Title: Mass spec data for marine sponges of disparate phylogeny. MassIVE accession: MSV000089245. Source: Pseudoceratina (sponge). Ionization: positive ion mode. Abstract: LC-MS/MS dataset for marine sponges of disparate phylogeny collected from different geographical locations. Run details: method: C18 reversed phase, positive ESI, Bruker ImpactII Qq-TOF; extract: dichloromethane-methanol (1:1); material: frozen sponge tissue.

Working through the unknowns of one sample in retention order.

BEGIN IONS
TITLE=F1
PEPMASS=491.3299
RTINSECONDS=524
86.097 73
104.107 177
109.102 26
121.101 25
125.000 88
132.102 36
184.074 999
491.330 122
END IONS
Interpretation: Tentatively the lipid SM 19:2;O2 (C24H47N2O6P, [M+H]+).
Peak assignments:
- 86.097 C5H12N+
- 104.107 C5H14NO+
- 125.000 C2H6O4P+
- 184.074 C5H15NO4P+
- 491.330 C24H48N2O6P+ (precursor)

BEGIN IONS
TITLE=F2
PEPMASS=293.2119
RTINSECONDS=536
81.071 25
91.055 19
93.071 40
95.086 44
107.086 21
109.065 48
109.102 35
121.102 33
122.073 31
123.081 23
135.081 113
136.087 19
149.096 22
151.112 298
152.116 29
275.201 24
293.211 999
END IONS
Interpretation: Tentative composition C18H29O3+. A better scan would help confirm this.
Peak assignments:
- 81.071 C6H9+
- 91.055 C7H7+
- 93.071 C7H9+
- 95.086 C7H11+ (C11H18O3 lost)
- 107.086 C8H11+ (C10H18O3 lost)
- 109.065 C7H9O+ (C11H20O2 lost)
- 109.102 C8H13+ (C10H16O3 lost)
- 121.102 C9H13+ (C9H16O3 lost)
- 123.081 C8H11O+ (C10H18O2 lost)
- 135.081 C9H11O+ (C9H18O2 lost)
- 149.096 C10H13O+ (C8H16O2 lost)
- 151.112 C10H15O+ (C8H14O2 lost)
- 275.201 C18H27O2+ (H2O lost)
- 293.211 C18H29O3+ (precursor)

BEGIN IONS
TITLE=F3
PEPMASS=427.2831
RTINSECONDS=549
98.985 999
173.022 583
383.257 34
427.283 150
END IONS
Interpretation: The ion is C26H36N4Na+. Another ion of the same compound would help confirm this. Much of the strong signal is not assigned to this ion.

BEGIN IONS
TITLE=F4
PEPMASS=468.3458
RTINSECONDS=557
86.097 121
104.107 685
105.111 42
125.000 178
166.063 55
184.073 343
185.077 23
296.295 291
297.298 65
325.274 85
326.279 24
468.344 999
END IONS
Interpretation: Likely the lipid LPC O-15:0 (C23H50NO6P, [M+H]+).
Peak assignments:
- 86.097 C5H12N+
- 104.107 C5H14NO+
- 125.000 C2H6O4P+
- 166.063 C5H13NO3P+
- 184.073 C5H15NO4P+
- 296.295 C19H38NO+ (C4H13O5P lost)
- 325.274 C20H37O3+ (C3H14NO3P lost)
- 468.344 C23H51NO6P+ (precursor)

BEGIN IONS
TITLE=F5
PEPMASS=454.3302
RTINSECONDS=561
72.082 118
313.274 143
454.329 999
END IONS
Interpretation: Ion C22H49NO6P+, likely [M+H]+ of C22H48NO6P; structure open. Likely class: Glycerophospholipids. A better scan would help confirm this.
Chance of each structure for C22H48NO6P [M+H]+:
- CCCCCCCCCCCCCCCCOCC(O)COP(=O)(O)OCCNC, p=0.17
- none of these, p=0.83
Peak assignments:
- 72.082 C4H10N+
- 313.274 C19H37O3+ (C3H12NO3P lost)
- 454.329 C22H49NO6P+ (precursor)

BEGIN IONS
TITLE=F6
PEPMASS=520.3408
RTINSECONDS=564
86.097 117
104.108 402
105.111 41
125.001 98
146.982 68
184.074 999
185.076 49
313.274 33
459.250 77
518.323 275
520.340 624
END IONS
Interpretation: Ion C26H51NO7P+, likely [M+H]+ of C26H50NO7P; structure open.
Peak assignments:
- 86.097 C5H12N+
- 104.108 C5H14NO+
- 125.001 C2H6O4P+
- 184.074 C5H15NO4P+
- 520.340 C26H51NO7P+ (precursor)

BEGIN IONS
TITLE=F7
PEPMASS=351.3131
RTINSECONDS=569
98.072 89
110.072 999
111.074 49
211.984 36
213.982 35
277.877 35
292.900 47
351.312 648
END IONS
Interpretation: Tentative composition C20H39N4O+.
Peak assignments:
- 98.072 C4H8N3+
- 110.072 C5H8N3+
- 351.312 C20H39N4O+ (precursor)

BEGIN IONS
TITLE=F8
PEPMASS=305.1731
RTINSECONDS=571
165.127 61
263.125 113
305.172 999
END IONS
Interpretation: Tentative composition C16H26NaO4+. A better scan would help confirm this.
Peak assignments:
- 165.127 C11H17O+ (C5H9NaO3 lost)
- 263.125 C13H20NaO4+ (C3H6 lost)
- 305.172 C16H26NaO4+ (precursor)
